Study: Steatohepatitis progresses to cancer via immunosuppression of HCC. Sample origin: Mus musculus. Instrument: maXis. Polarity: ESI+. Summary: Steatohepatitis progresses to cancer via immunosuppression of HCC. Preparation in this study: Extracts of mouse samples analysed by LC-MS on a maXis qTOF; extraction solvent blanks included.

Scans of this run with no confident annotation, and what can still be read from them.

Spectrum(Title="F1", RtS=163, ParentMz=342.2397, msms=[(86.095,14,"C5H12N+"),(183.151,7,"C10H19N2O+"),(185.165,8,"C10H21N2O+"),(211.145,15,"C11H19N2O2+"),(213.160,10,"C11H21N2O2+"),(227.178,7),(229.156,78,"C11H21N2O3+"),(230.159,8),(342.239,100,"precursor")])
ID: Tentatively diprotin A, CCC(C)C(N)C(=O)N1CCCC1C(=O)NC(C(=O)O)C(C)CC or a related isomer (C17H31N3O4, [M+H]+). Likely class: Carboxylic acids and derivatives. Confidence 0.62.
Chance of each structure for C17H31N3O4 [M+H]+: diprotin A, CCC(C)C(N)C(=O)N1CCCC1C(=O)NC(C(=O)O)C(C)CC (16%); something else (84%)

Spectrum(Title="F2", RtS=164, ParentMz=336.1931, msms=[(84.079,22),(86.095,73),(110.070,13),(120.081,100,"C8H10N+"),(121.084,34),(129.102,14,"C6H13N2O+"),(130.089,17),(132.102,20,"C6H14NO2+"),(136.077,18,"C8H10NO+"),(139.110,8),(141.102,10,"C7H13N2O+"),(143.120,9),(146.098,8),(147.113,11,"C6H15N2O2+"),(155.072,10),(158.090,10),(166.088,25,"C9H12NO2+"),(170.062,12),(177.103,60,"C10H13N2O+"),(178.104,10),(185.179,8),(186.112,9,"C9H16NO3+"),(195.090,10),(197.129,12,"C10H17N2O2+"),(201.128,9,"C14H17O+"),(205.075,10,"C14H9N2+"),(205.098,41,"C11H13N2O2+"),(215.142,8),(221.154,17,"C14H21O2+"),(238.108,8,"C12H16NO4+ loss of C5H10N2"),(247.132,9,"C15H19O3+ loss of C2H7N3O"),(248.153,13),(260.199,14),(318.180,9,"C17H24N3O3+ loss of H2O"),(320.854,8),(328.157,10)])
ID: C17H26N3O4+; most likely C17H25N3O4 as [M+H]+. No structure assigned. Confidence 0.93.
Chance of each structure for C17H25N3O4 [M+H]+: Gly-Phe-Leu, CC(C)CC(NC(=O)C(Cc1ccccc1)NC(=O)CN)C(=O)O (19%); Gly-Phe-Ile, CCC(C)C(NC(=O)C(Cc1ccccc1)NC(=O)CN)C(=O)O (9%); something else (72%)

Spectrum(Title="F3", RtS=165, ParentMz=336.1926, msms=[(84.079,12),(86.095,49),(87.101,11),(96.086,9),(114.099,8),(116.072,15,"C5H10NO2+"),(117.071,8,"C9H9+"),(120.081,100,"C8H10N+"),(129.102,11,"C6H13N2O+"),(131.075,9),(132.105,20),(134.023,8,"C7H4NO2+"),(134.100,10),(136.086,13,"C7H10N3+"),(139.114,12),(166.091,11),(170.060,13,"C11H8NO+"),(171.116,14,"C13H15+"),(173.124,9),(175.116,11),(177.102,57,"C10H13N2O+"),(205.098,26,"C11H13N2O2+"),(206.098,13,"C15H12N+"),(211.141,9),(231.148,10),(244.160,10),(245.177,9),(247.086,9),(260.115,10),(260.200,8),(267.213,14),(293.093,22),(299.144,8),(317.153,9),(318.168,15),(334.202,21)])
ID: Tentative composition C17H26N3O4+. Confidence 0.64.
Chance of each structure for C17H25N3O4 [M+H]+: Leu-Gly-Phe, CC(C)CC(N)C(=O)NCC(=O)NC(Cc1ccccc1)C(=O)O (14%); Phe-Gly-Leu, CC(C)CC(NC(=O)CNC(=O)C(N)Cc1ccccc1)C(=O)O (12%); Ile-Gly-Phe, CCC(C)C(N)C(=O)NCC(=O)NC(Cc1ccccc1)C(=O)O (7%); Gly-Leu-Phe, CC(C)CC(NC(=O)CN)C(=O)NC(Cc1ccccc1)C(=O)O (6%); Phe-Gly-Ile, CCC(C)C(NC(=O)CNC(=O)C(N)Cc1ccccc1)C(=O)O (5%); something else (56%)

Spectrum(Title="F4", RtS=167, ParentMz=344.2555, msms=[(84.081,8,"C5H10N+"),(86.095,100),(87.099,5),(116.070,12,"C5H10NO2+"),(120.084,9),(129.103,5,"C6H13N2O+"),(132.101,8),(183.148,16),(184.111,4,"C13H14N+"),(185.166,80,"C10H21N2O+"),(186.167,10),(199.186,19),(211.146,33,"C11H19N2O2+"),(213.160,86,"C11H21N2O2+"),(214.167,10),(227.179,19),(228.189,7),(229.157,64,"C11H21N2O3+"),(230.160,8),(231.170,17,"C11H23N2O3+"),(245.186,12,"C12H25N2O3+ loss of C5H9NO"),(284.160,4),(325.177,5),(342.239,96),(344.255,64,"precursor")])
ID: C17H34N3O4+; most likely C17H33N3O4 as [M+H]+. No structure assigned. Confidence 0.99.

Spectrum(Title="F5", RtS=170, ParentMz=344.2558, msms=[(84.080,5,"C5H10N+"),(86.096,58,"C5H12N+"),(116.072,7,"C5H10NO2+"),(119.087,5,"C9H11+"),(120.079,9),(132.101,7,"C6H14NO2+"),(185.137,4),(185.167,56,"C10H21N2O+"),(186.165,4),(199.182,26,"C11H23N2O+"),(211.145,7,"C11H19N2O2+"),(213.161,100,"C11H21N2O2+"),(214.164,15),(227.138,7,"C11H19N2O3+"),(227.177,40,"C12H23N2O2+"),(228.182,14),(229.153,7),(230.163,4),(231.171,13,"C11H23N2O3+"),(232.169,4,"C15H22NO+"),(245.189,10),(342.136,5),(342.185,4),(342.240,29),(342.695,5),(344.257,52,"precursor")])
ID: Tentatively Ile-Val-Leu, CCC(C)C(N)C(=O)NC(C(=O)NC(CC(C)C)C(=O)O)C(C)C or a related isomer (C17H33N3O4, [M+H]+). Likely class: Polypeptides. Confidence 0.50.

Spectrum(Title="F6", RtS=171, ParentMz=336.1940, msms=[(84.044,8,"C4H6NO+"),(84.079,11),(86.098,17,"C5H12N+"),(114.055,9,"C5H8NO2+"),(116.072,10,"C5H10NO2+"),(120.082,100,"C8H10N+"),(121.101,7,"C9H13+"),(129.103,17,"C6H13N2O+"),(136.066,11),(143.117,43,"C7H15N2O+"),(147.079,8),(147.113,7,"C6H15N2O2+"),(159.089,21),(159.114,10,"C7H15N2O2+"),(166.086,16,"C9H12NO2+"),(171.116,12),(173.133,9,"C13H17+"),(185.109,7,"C12H13N2+"),(189.128,14,"C13H17O+"),(191.115,7),(191.836,7),(204.122,9,"C9H18NO4+"),(205.099,28,"C11H13N2O2+"),(208.062,10,"C10H10NO4+"),(222.143,10),(240.161,26,"C13H22NO3+ loss of C4H4N2O"),(265.142,7),(281.174,7),(283.195,9),(288.166,17),(293.156,8),(315.189,7),(320.189,9),(334.169,54),(334.680,9),(336.193,32,"precursor")])
ID: C17H26N3O4+; most likely C17H25N3O4 as [M+H]+. No structure assigned. A better scan would help confirm this. Confidence 0.81.

Spectrum(Title="F7", RtS=171, ParentMz=344.2561, msms=[(84.081,4,"C5H10N+"),(86.095,49,"C5H12N+"),(116.072,9,"C5H10NO2+"),(118.084,4),(120.079,6),(132.103,6,"C6H14NO2+"),(173.129,6,"C8H17N2O2+"),(183.148,4),(185.166,44,"C10H21N2O+"),(186.171,8),(199.183,14),(213.161,100,"C11H21N2O2+"),(214.165,11),(227.143,4),(227.177,24,"C12H23N2O2+"),(229.153,4),(231.173,20,"C11H23N2O3+"),(245.190,14),(267.209,5,"C15H27N2O2+ loss of C2H7NO2"),(339.176,5),(342.179,5),(342.238,14),(344.258,44,"precursor")])
ID: Tentatively Ile-Val-Leu, CCC(C)C(N)C(=O)NC(C(=O)NC(CC(C)C)C(=O)O)C(C)C or a related isomer (C17H33N3O4, [M+H]+). Likely class: Polypeptides. Confidence 0.50.

Spectrum(Title="F8", RtS=174, ParentMz=376.2247, msms=[(84.080,8,"C5H10N+"),(86.096,83,"C5H12N+"),(104.054,15),(110.070,12,"C5H8N3+"),(120.078,32),(121.083,12),(127.088,8),(130.068,8),(132.083,8),(132.100,8),(136.075,22,"C8H10NO+"),(146.098,8,"C10H12N+"),(157.135,15,"C8H17N2O+"),(166.057,8),(183.151,7,"C10H19N2O+"),(189.076,9),(197.135,8,"C15H17+"),(199.179,20),(205.102,14,"C16H13+"),(211.150,14,"C16H19+"),(215.143,16,"C15H19O+"),(217.136,19),(226.153,9),(228.182,10),(233.168,8),(234.167,7),(244.170,16,"C16H22NO+"),(245.135,9,"C19H17+"),(247.139,9),(263.139,100,"C14H19N2O3+"),(264.144,29),(265.157,8,"C14H21N2O3+"),(343.163,8),(374.184,13),(374.216,22),(376.223,92,"precursor")])
ID: Tentative composition C20H30N3O4+. Confidence 0.61.
Chance of each structure for C20H29N3O4 [M+H]+: Ile-Pro-Phe, CCC(C)C(N)C(=O)N1CCCC1C(=O)NC(Cc1ccccc1)C(=O)O (31%); Leu-Pro-Phe, CC(C)CC(N)C(=O)N1CCCC1C(=O)NC(Cc1ccccc1)C(=O)O (18%); something else (51%)

Spectrum(Title="F9", RtS=174, ParentMz=336.1936, msms=[(84.083,12),(86.095,31),(110.074,12),(118.088,8,"C5H12NO2+"),(120.080,100,"C8H10N+"),(121.084,13),(125.071,7,"C6H9N2O+"),(129.101,11,"C6H13N2O+"),(132.079,9),(132.103,19,"C6H14NO2+"),(143.117,19,"C7H15N2O+"),(147.085,7),(147.114,10,"C6H15N2O2+"),(159.090,7),(177.102,52,"C10H13N2O+"),(178.105,7),(180.108,7),(189.130,11),(194.126,7),(196.101,9),(199.143,7,"C10H19N2O2+"),(205.102,87,"C16H13+"),(206.107,9),(218.060,6),(240.167,7),(244.169,10,"C16H22NO+ loss of CH4N2O3"),(247.088,8),(265.156,6,"C14H21N2O3+ loss of C3H5NO"),(290.172,11),(296.194,7),(298.147,9),(317.170,10),(323.225,10),(334.168,43),(334.661,7),(336.193,29,"precursor")])
ID: C17H26N3O4+; most likely C17H25N3O4 as [M+H]+. No structure assigned. Confidence 0.94.
Chance of each structure for C17H25N3O4 [M+H]+: Gly-Phe-Leu, CC(C)CC(NC(=O)C(Cc1ccccc1)NC(=O)CN)C(=O)O (19%); Gly-Phe-Ile, CCC(C)C(NC(=O)C(Cc1ccccc1)NC(=O)CN)C(=O)O (9%); something else (72%)

Spectrum(Title="F10", RtS=176, ParentMz=376.2254, msms=[(84.080,10,"C5H10N+"),(85.038,9),(86.095,50),(87.099,9),(99.080,7,"C6H11O+"),(102.054,8,"C4H8NO2+"),(104.054,7),(116.068,19),(118.085,12,"C5H12NO2+"),(120.082,56,"C8H10N+"),(127.089,8),(128.104,8),(136.075,8,"C8H10NO+"),(157.134,12,"C8H17N2O+"),(172.118,12),(175.119,9),(177.106,10),(183.149,10,"C10H19N2O+"),(186.132,9),(187.086,8,"C11H11N2O+"),(200.113,9),(205.099,12,"C11H13N2O2+"),(211.144,15,"C11H19N2O2+"),(217.138,37),(223.158,8),(229.157,12,"C11H21N2O3+"),(233.168,14,"C14H21N2O+"),(244.166,14,"C11H22N3O3+"),(245.134,38,"C19H17+"),(261.162,7,"C15H21N2O2+"),(263.139,72,"C14H19N2O3+"),(265.157,8,"C14H21N2O3+"),(279.166,11),(370.230,17),(374.195,11),(376.222,100,"precursor")])
ID: C20H30N3O4+; most likely C20H29N3O4 as [M+H]+. No structure assigned. A better scan would help confirm this. Confidence 0.75.
Chance of each structure for C20H29N3O4 [M+H]+: Ile-Phe-Pro, CCC(C)C(N)C(=O)NC(Cc1ccccc1)C(=O)N1CCCC1C(=O)O (15%); Leu-Phe-Pro, CC(C)CC(N)C(=O)NC(Cc1ccccc1)C(=O)N1CCCC1C(=O)O (13%); Phe-Ile-Pro, CCC(C)C(NC(=O)C(N)Cc1ccccc1)C(=O)N1CCCC1C(=O)O (6%); Phe-Leu-Pro, CC(C)CC(NC(=O)C(N)Cc1ccccc1)C(=O)N1CCCC1C(=O)O (6%); something else (60%)

Spectrum(Title="F11", RtS=176, ParentMz=295.1127, msms=[(85.009,11,"C4H5S+"),(86.095,20),(88.037,4),(102.036,20,"C4H8NS+"),(110.071,10),(120.080,60,"C8H10N+"),(121.045,6),(128.056,5),(134.096,4,"C9H12N+"),(146.098,14,"C10H12N+"),(148.076,5,"C9H10NO+"),(149.101,5),(152.089,4),(154.124,6,"C9H16NO+"),(158.092,5),(166.088,22),(167.091,4),(171.091,7,"C11H11N2+"),(181.099,5,"C9H13N2O2+"),(182.117,10,"C10H16NO2+"),(189.038,4,"C11H9OS+"),(192.101,21,"C11H14NO2+"),(193.104,10),(206.061,17),(229.145,5),(233.057,5),(235.122,4),(242.195,4),(249.109,5),(258.187,6),(269.161,9),(272.171,5),(273.073,5),(278.191,6),(293.134,5),(295.111,100,"precursor")])
ID: C14H19N2O3S+; most likely C14H18N2O3S as [M+H]+. No structure assigned. Likely class: Carboxylic acids and derivatives. Confidence 0.82.
Chance of each structure for C14H18N2O3S [M+H]+: CC1NC(C(=O)NC(Cc2ccccc2)C(=O)O)CS1 (47%); something else (53%)

Spectrum(Title="F12", RtS=176, ParentMz=368.2198, msms=[(84.079,18),(86.094,61),(110.072,10,"C5H8N3+"),(112.075,41,"C6H10NO+"),(113.075,8),(116.070,50,"C5H10NO2+"),(120.081,70,"C8H10N+"),(129.100,10),(140.071,100,"C7H10NO2+"),(147.112,10,"C6H15N2O2+"),(159.095,12),(165.015,8),(166.087,20,"C9H12NO2+"),(167.095,9),(173.128,54,"C8H17N2O2+"),(198.123,10,"C9H16N3O2+"),(201.126,37,"C9H17N2O3+"),(209.137,8),(213.131,9),(219.135,8,"C9H19N2O4+"),(225.159,44,"C12H21N2O2+"),(226.157,10,"C11H20N3O2+"),(240.136,7,"C11H18N3O3+"),(244.167,30,"C11H22N3O3+"),(253.155,64,"C13H21N2O3+"),(254.136,8),(254.157,10),(278.179,8),(291.168,9,"C16H23N2O3+ loss of C2H7NO2"),(309.693,10),(324.129,10),(357.251,12),(360.163,7),(366.173,9),(366.200,20),(368.217,19,"precursor")])
ID: Tentative composition C18H30N3O5+. Confidence 0.51.

Spectrum(Title="F13", RtS=177, ParentMz=146.0605, msms=[(84.082,6),(117.060,2),(118.065,45,"C8H8N+ loss of CO"),(118.140,2),(119.070,4),(122.024,3),(146.060,100,"precursor")])
ID: The ion is C9H8NO+. A better scan would help confirm this. Confidence 0.96.

Spectrum(Title="F14", RtS=177, ParentMz=295.1125, msms=[(84.046,7),(85.009,22),(86.078,6),(86.094,17),(93.069,6,"C7H9+"),(102.037,56,"C4H8NS+"),(107.086,12,"C8H11+"),(110.074,9),(120.081,56,"C8H10N+"),(121.082,6),(124.114,5),(130.033,6,"C5H8NOS+"),(131.074,9),(133.107,5),(139.052,8),(146.095,6),(154.127,12),(163.108,5,"C6H15N2O3+"),(166.087,61,"C9H12NO2+"),(182.116,14),(192.101,16,"C11H14NO2+"),(194.120,8),(199.181,8),(206.068,19),(207.070,5),(235.118,6),(235.140,5),(239.163,6),(246.190,7),(264.779,5),(274.158,6),(279.133,8),(288.091,5),(293.156,6),(293.282,8),(295.113,100,"precursor")])
ID: C14H19N2O3S+; most likely C14H18N2O3S as [M+H]+. No structure assigned. Likely class: Carboxylic acids and derivatives. A better scan would help confirm this. Confidence 0.90.

Spectrum(Title="F15", RtS=177, ParentMz=336.1935, msms=[(84.077,8),(86.095,57),(110.072,11,"C5H8N3+"),(112.077,8,"C6H10NO+"),(118.085,7,"C5H12NO2+"),(120.080,96,"C8H10N+"),(123.122,11),(132.104,20,"C6H14NO2+"),(137.091,10),(143.120,100),(144.116,8),(166.088,54,"C9H12NO2+"),(167.090,10),(171.071,11),(171.113,46,"C8H15N2O2+"),(173.130,11,"C8H17N2O2+"),(177.039,8),(177.106,29),(178.091,9),(203.119,8,"C12H15N2O+"),(205.098,33,"C11H13N2O2+"),(206.102,11),(207.107,7),(212.185,7),(254.159,8),(255.168,9),(256.137,7),(260.198,14),(269.167,8),(288.167,8),(291.176,7),(299.787,8),(316.169,7),(325.687,7),(334.191,15),(334.236,7)])
ID: Tentative composition C17H26N3O4+. Confidence 0.58.
Chance of each structure for C17H25N3O4 [M+H]+: Gly-Leu-Phe, CC(C)CC(NC(=O)CN)C(=O)NC(Cc1ccccc1)C(=O)O (26%); Leu-Gly-Phe, CC(C)CC(N)C(=O)NCC(=O)NC(Cc1ccccc1)C(=O)O (9%); Ile-Gly-Phe, CCC(C)C(N)C(=O)NCC(=O)NC(Cc1ccccc1)C(=O)O (5%); Phe-Gly-Leu, CC(C)CC(NC(=O)CNC(=O)C(N)Cc1ccccc1)C(=O)O (4%); something else (56%)

Spectrum(Title="F16", RtS=177, ParentMz=368.2190, msms=[(84.080,21,"C5H10N+"),(86.095,72),(91.053,15),(106.058,12),(112.077,22,"C6H10NO+"),(116.072,35,"C5H10NO2+"),(120.081,100,"C8H10N+"),(129.101,10,"C6H13N2O+"),(130.066,12,"C9H8N+"),(132.104,22),(136.075,11,"C8H10NO+"),(140.072,93,"C7H10NO2+"),(147.107,17),(159.093,12,"C10H11N2+"),(166.087,58,"C9H12NO2+"),(173.132,31,"C13H17+"),(174.131,13),(181.140,9),(183.069,11),(185.139,11),(201.126,32,"C9H17N2O3+"),(215.140,12,"C10H19N2O3+"),(216.105,11),(219.134,13,"C9H19N2O4+"),(220.932,11),(225.157,43),(233.164,18,"C14H21N2O+"),(244.169,46,"C16H22NO+"),(253.156,84,"C13H21N2O3+"),(254.161,29),(291.168,10),(349.173,12),(351.174,10),(366.175,18),(366.205,34),(368.222,13,"precursor")])
ID: Tentative composition C18H30N3O5+. Confidence 0.51.
